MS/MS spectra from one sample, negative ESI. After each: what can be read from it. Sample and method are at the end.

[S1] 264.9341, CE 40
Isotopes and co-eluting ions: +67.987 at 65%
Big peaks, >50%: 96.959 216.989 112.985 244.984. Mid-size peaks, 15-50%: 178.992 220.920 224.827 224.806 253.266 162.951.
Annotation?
Likely inorganic or metal-containing ion. Confidence 0.65. Retention 10.2 min.

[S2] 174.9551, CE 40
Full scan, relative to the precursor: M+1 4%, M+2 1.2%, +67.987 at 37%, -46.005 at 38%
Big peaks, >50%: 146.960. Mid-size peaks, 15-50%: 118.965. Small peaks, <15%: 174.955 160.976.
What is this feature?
Likely calcium adduct ion: CaC3H3O6-. Confidence 0.89. Retention 10.3 min.

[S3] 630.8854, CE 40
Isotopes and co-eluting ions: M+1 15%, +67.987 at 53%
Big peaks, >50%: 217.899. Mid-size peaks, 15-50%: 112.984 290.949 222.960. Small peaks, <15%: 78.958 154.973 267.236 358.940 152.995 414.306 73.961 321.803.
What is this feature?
Likely inorganic or metal-containing ion. Confidence 0.65. Retention 10.3 min.

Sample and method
Source: Edwardsiella tarda
Instrument: Agilent 6470A
Sample: treatment: exogenous L-arginine; medium: M9 minimal medium; time: 5 h; strain: ATCC 15947; material: Bacterial cells; sample source: Wild-type
Title: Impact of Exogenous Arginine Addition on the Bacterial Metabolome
